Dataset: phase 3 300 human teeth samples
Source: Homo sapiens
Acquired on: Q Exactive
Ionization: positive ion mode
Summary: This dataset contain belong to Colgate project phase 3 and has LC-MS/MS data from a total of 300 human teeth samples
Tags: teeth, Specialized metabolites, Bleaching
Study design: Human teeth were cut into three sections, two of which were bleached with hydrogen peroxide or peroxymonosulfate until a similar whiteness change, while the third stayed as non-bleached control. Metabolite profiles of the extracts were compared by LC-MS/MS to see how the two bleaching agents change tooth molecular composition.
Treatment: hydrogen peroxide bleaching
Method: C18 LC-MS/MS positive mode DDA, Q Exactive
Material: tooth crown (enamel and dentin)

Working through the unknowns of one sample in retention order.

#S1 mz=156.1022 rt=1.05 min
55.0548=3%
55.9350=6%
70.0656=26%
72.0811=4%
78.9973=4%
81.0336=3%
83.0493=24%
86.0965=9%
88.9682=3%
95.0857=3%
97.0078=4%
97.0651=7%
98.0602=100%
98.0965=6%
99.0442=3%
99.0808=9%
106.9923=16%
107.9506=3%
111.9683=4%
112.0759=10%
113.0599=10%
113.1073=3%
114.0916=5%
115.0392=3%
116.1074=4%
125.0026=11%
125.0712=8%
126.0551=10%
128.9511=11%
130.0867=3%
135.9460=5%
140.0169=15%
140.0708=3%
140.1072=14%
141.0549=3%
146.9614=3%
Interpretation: Ion C8H14NO2+, likely [M+H]+ of C8H13NO2; structure open.
Peaks:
126.0551 = C6H8NO2+ (loss of C2H6)
114.0916 = C6H12NO+ (loss of C2H2O)
113.0599 = C6H9O2+ (loss of C2H5N)
112.0759 = C6H10NO+ (loss of C2H4O)
99.0808 = C6H11O+ (loss of C2H3NO)
98.0965 = C6H12N+ (loss of C2H2O2)
98.0602 = C5H8NO+ (loss of C3H6O)
97.0651 = C6H9O+ (loss of C2H5NO)
86.0965 = C5H12N+ (loss of C3H2O2)
83.0493 = C5H7O+ (loss of C3H7NO)
72.0811 = C4H10N+ (loss of C4H4O2)
70.0656 = C4H8N+ (loss of C4H6O2)

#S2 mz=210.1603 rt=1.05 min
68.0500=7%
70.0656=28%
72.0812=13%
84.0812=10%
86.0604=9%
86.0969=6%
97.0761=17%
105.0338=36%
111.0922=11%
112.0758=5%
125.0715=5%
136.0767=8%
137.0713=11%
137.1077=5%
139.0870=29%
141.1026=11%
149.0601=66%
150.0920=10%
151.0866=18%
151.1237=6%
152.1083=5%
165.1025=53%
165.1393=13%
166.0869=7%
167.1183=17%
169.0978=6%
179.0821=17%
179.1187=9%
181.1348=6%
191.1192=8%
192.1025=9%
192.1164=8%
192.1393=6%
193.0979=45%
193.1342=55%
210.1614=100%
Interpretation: Best ion formula, uncertain: C11H20N3O+. This ion alone may not settle the call.
Peaks:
210.1614 = precursor
193.1342 = C11H17N2O+ (loss of NH3)
181.1348 = C10H17N2O+ (loss of CH3N)
179.1187 = C10H15N2O+ (loss of CH5N)
167.1183 = C9H15N2O+ (loss of C2H5N)
165.1393 = C10H17N2+ (loss of CH3NO)
165.1025 = C9H13N2O+ (loss of C2H7N)
152.1083 = C9H14NO+ (loss of C2H6N2)
151.1237 = C9H15N2+ (loss of C2H5NO)
151.0866 = C8H11N2O+ (loss of C3H9N)
150.0920 = C9H12NO+ (loss of C2H8N2)
141.1026 = C7H13N2O+ (loss of C4H7N)
139.0870 = C7H11N2O+ (loss of C4H9N)
137.1077 = C8H13N2+ (loss of C3H7NO)
137.0713 = C7H9N2O+ (loss of C4H11N)
136.0767 = C8H10NO+ (loss of C3H10N2)
125.0715 = C6H9N2O+ (loss of C5H11N)
112.0758 = C6H10NO+ (loss of C5H10N2)
111.0922 = C6H11N2+ (loss of C5H9NO)
105.0338 = C7H5O+ (loss of C4H15N3)
97.0761 = C5H9N2+ (loss of C6H11NO)
86.0969 = C5H12N+ (loss of C6H8N2O)
86.0604 = C4H8NO+ (loss of C7H12N2)
84.0812 = C5H10N+ (loss of C6H10N2O)
72.0812 = C4H10N+ (loss of C7H10N2O)
70.0656 = C4H8N+ (loss of C7H12N2O)
68.0500 = C4H6N+ (loss of C7H14N2O)

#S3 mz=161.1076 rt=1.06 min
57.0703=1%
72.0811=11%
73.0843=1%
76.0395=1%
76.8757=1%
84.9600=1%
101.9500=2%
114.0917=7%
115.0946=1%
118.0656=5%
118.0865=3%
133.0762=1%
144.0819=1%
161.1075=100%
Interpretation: Ion C10H13N2+, likely [M+H]+ of C10H12N2; structure open.
Possible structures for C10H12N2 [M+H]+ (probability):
24% tolazoline, c1ccc(CC2=NCCN2)cc1
6% 2-(4-methylphenyl)-4,5-dihydro-1H-imidazole, Cc1ccc(C2=NCCN2)cc1
70% other
Peaks:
161.1075 = precursor
144.0819 = C10H10N+ (loss of NH3)
133.0762 = C8H9N2+ (loss of C2H4)
118.0656 = C8H8N+ (loss of C2H5N)
72.0811 = C4H10N+ (loss of C6H3N)
57.0703 = C4H9+ (loss of C6H4N2)

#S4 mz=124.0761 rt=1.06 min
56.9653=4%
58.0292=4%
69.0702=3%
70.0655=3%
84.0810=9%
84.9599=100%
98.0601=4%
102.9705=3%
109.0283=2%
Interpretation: Best ion formula, uncertain: C7H10NO+. A better scan would help confirm this. Some main peaks are unassigned, so the spectrum may be mixed.

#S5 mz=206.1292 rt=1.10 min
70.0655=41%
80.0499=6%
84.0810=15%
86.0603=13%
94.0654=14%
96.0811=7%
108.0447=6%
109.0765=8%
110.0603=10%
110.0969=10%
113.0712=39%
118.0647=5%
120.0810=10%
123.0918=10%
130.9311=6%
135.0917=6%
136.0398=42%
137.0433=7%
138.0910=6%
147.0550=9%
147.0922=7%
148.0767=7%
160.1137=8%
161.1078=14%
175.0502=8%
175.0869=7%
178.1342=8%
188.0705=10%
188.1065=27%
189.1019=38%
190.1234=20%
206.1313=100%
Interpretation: Precursor loses NH3 to 189.1019, CO to 178.1342, CH3NO to 161.1078, C3H9N to 147.0550. By mass alone: 161.1078 C10H13N2+, 147.0922 C9H11N2+, 135.0917 C8H11N2+, 123.0918 C7H11N2+, 120.0810 C8H10N+, 113.0712 C5H9N2O+, 110.0969 C7H12N+, 110.0603 C6H8NO+, 109.0765 C6H9N2+, 108.0447 C6H6NO+, 96.0811 C6H10N+, 94.0654 C6H8N+, 86.0603 C4H8NO+, 84.0810 C5H10N+, 80.0499 C5H6N+, 70.0655 C4H8N+. Commonly read as 120.0810 (phenylalanine immonium), 84.0810 (lysine or pipecolate immonium), 70.0655 (proline immonium), though other structures fit.

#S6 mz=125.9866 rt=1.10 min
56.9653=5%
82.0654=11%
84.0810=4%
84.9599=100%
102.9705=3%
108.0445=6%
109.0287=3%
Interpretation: Likely calcium adduct ion: CaC3H4NO2+.

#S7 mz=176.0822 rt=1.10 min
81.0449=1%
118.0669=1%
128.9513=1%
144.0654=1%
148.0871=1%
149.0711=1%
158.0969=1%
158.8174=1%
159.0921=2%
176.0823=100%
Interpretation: Best ion formula, uncertain: C9H10N3O+. A better scan would help confirm this.

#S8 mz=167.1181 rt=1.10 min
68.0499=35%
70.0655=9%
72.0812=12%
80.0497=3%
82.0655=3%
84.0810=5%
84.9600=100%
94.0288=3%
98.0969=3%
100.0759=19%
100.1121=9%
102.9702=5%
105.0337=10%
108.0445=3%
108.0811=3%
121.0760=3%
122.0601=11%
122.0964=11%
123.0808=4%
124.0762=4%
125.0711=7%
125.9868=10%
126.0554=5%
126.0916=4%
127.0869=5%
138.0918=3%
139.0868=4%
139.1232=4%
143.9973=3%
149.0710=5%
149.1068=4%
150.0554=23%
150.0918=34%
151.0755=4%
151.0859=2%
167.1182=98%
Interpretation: Ion C9H15N2O+, likely [M+H]+ of C9H14N2O; structure open.

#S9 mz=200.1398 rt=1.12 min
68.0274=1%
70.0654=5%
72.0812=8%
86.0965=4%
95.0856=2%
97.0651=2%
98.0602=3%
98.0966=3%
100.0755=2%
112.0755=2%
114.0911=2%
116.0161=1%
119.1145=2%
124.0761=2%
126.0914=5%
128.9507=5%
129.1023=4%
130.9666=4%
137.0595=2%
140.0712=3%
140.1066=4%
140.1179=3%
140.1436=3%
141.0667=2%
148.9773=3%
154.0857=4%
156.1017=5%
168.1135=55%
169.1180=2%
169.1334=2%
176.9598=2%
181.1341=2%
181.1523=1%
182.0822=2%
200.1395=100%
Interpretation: Best ion formula, uncertain: C9H18N3O2+. This ion alone may not settle the call.
Peaks:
200.1395 = precursor
168.1135 = C8H14N3O+ (loss of CH4O)
156.1017 = C8H14NO2+ (loss of CH4N2)
154.0857 = C8H12NO2+ (loss of CH6N2)
140.1179 = C7H14N3+ (loss of C2H4O2)
140.1066 = C8H14NO+ (loss of CH4N2O)
140.0712 = C7H10NO2+ (loss of C2H8N2)
129.1023 = C6H13N2O+ (loss of C3H5NO)
126.0914 = C7H12NO+ (loss of C2H6N2O)
114.0911 = C6H12NO+ (loss of C3H6N2O)
98.0966 = C6H12N+ (loss of C3H6N2O2)
98.0602 = C5H8NO+ (loss of C4H10N2O)
97.0651 = C6H9O+ (loss of C3H9N3O)
95.0856 = C7H11+ (loss of C2H7N3O2)
86.0965 = C5H12N+ (loss of C4H6N2O2)
72.0812 = C4H10N+ (loss of C5H8N2O2)
70.0654 = C4H8N+ (loss of C5H10N2O2)

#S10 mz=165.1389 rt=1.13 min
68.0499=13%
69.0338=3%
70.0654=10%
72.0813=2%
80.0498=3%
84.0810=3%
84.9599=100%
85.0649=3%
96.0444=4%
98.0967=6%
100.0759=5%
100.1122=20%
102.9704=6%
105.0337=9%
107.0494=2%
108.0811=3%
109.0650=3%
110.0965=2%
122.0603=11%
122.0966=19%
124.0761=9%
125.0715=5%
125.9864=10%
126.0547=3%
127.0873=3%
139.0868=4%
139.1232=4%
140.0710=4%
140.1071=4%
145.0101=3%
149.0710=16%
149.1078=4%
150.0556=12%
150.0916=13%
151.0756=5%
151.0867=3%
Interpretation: The ion is C10H17N2+. A better scan would help confirm this. Some main peaks are unassigned, so the spectrum may be mixed.

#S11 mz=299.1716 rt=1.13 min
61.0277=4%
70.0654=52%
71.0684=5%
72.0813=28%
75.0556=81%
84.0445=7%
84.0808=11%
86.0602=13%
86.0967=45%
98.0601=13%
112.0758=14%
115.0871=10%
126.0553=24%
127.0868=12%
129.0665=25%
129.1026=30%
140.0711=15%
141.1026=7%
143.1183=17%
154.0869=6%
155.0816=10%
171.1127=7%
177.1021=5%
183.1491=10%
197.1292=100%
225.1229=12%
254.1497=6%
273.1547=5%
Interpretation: Ion C13H23N4O4+, likely [M+H]+ of C13H22N4O4; structure open.
Peaks:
254.1497 = C12H20N3O3+ (loss of CH3NO)
197.1292 = C10H17N2O2+ (loss of C3H6N2O2)
183.1491 = C10H19N2O+ (loss of C3H4N2O3)
177.1021 = C10H13N2O+ (loss of C3H10N2O3)
171.1127 = C8H15N2O2+ (loss of C5H8N2O2)
155.0816 = C7H11N2O2+ (loss of C6H12N2O2)
154.0869 = C8H12NO2+ (loss of C5H11N3O2)
143.1183 = C7H15N2O+ (loss of C6H8N2O3)
141.1026 = C7H13N2O+ (loss of C6H10N2O3)
140.0711 = C7H10NO2+ (loss of C6H13N3O2)
129.1026 = C6H13N2O+ (loss of C7H10N2O3)
129.0665 = C5H9N2O2+ (loss of C8H14N2O2)
127.0868 = C6H11N2O+ (loss of C7H12N2O3)
126.0553 = C6H8NO2+ (loss of C7H15N3O2)
115.0871 = C5H11N2O+ (loss of C8H12N2O3)
112.0758 = C6H10NO+ (loss of C7H13N3O3)
98.0601 = C5H8NO+
86.0967 = C5H12N+
86.0602 = C4H8NO+
84.0808 = C5H10N+
84.0445 = C4H6NO+
75.0556 = C2H7N2O+
72.0813 = C4H10N+
70.0654 = C4H8N+
61.0277 = C2H5O2+

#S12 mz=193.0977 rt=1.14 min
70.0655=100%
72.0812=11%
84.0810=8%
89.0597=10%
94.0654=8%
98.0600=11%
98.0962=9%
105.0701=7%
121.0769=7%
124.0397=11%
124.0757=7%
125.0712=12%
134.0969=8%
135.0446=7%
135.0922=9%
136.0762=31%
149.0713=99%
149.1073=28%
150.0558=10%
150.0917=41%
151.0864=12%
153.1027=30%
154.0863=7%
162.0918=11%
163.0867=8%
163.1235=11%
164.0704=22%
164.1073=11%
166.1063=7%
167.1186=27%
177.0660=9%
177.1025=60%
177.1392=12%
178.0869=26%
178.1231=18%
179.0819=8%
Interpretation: Best ion formula, uncertain: C10H13N2O2+. A better scan would help confirm this.
Peaks:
179.0819 = C9H11N2O2+ (loss of CH2)
177.0660 = C9H9N2O2+ (loss of CH4)
164.0704 = C9H10NO2+ (loss of CH3N)
163.0867 = C9H11N2O+ (loss of CH2O)
154.0863 = C8H12NO2+ (loss of C2HN)
151.0864 = C8H11N2O+ (loss of C2H2O)
150.0917 = C9H12NO+ (loss of HNCO)
150.0558 = C8H8NO2+ (loss of C2H5N)
149.1073 = C9H13N2+ (loss of CO2)
149.0713 = C8H9N2O+ (loss of C2H4O)
136.0762 = C8H10NO+ (loss of C2H3NO)
135.0922 = C8H11N2+ (loss of C2H2O2)
135.0446 = C8H7O2+ (loss of C2H6N2)
134.0969 = C9H12N+ (loss of CHNO2)
125.0712 = C6H9N2O+ (loss of C4H4O)
124.0757 = C7H10NO+ (loss of C3H3NO)
124.0397 = C6H6NO2+ (loss of C4H7N)
121.0769 = C7H9N2+ (loss of C3H4O2)
105.0701 = C8H9+ (loss of C2H4N2O2)
98.0600 = C5H8NO+ (loss of C5H5NO)
94.0654 = C6H8N+ (loss of C4H5NO2)
84.0810 = C5H10N+ (loss of C5H3NO2)
72.0812 = C4H10N+ (loss of C6H3NO2)
70.0655 = C4H8N+ (loss of C6H5NO2)

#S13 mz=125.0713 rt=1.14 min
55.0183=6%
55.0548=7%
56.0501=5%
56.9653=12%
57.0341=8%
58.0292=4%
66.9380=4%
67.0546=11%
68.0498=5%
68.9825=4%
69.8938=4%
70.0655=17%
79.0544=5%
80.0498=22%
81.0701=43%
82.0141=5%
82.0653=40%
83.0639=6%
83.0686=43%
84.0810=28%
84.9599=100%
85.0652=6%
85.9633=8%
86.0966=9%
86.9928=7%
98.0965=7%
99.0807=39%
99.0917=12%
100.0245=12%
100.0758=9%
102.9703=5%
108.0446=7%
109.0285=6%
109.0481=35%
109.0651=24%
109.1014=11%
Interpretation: The ion is C6H9N2O+. A better scan would help confirm this. Some main peaks are unassigned, so the spectrum may be mixed.

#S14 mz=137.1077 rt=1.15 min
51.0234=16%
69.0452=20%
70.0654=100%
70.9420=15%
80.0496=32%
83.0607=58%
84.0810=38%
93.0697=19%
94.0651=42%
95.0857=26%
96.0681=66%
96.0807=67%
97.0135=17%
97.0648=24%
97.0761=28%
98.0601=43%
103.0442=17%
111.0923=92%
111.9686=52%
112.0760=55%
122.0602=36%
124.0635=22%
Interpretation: Best ion formula, uncertain: C8H13N2+.
Peaks:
111.0923 = C6H11N2+ (loss of C2H2)
97.0761 = C5H9N2+ (loss of C3H4)
96.0807 = C6H10N+ (loss of C2H3N)
95.0857 = C7H11+ (loss of CH2N2)
94.0651 = C6H8N+ (loss of C2H5N)
93.0697 = C7H9+ (loss of CH4N2)
84.0810 = C5H10N+ (loss of C3H3N)
83.0607 = C4H7N2+ (loss of C4H6)
80.0496 = C5H6N+ (loss of C3H7N)
70.0654 = C4H8N+ (loss of C4H5N)
69.0452 = C3H5N2+ (loss of C5H8)
51.0234 = C4H3+ (loss of C4H10N2)

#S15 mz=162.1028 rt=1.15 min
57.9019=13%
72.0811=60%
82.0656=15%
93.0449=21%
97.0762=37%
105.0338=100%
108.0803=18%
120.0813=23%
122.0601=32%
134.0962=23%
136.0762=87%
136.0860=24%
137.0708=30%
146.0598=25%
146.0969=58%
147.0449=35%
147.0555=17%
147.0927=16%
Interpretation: Best ion formula, uncertain: C9H12N3+. A better scan would help confirm this. Some main peaks are unassigned, so the spectrum may be mixed.

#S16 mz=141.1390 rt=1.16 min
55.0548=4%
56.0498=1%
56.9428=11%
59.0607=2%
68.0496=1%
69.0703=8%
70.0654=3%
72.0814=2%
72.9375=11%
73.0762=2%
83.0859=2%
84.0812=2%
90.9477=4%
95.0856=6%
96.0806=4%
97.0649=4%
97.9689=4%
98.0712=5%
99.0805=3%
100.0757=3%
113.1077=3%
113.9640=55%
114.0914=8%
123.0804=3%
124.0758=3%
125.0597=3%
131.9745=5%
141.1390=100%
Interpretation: Best ion formula, uncertain: C8H17N2+. The call may need more than this one scan.
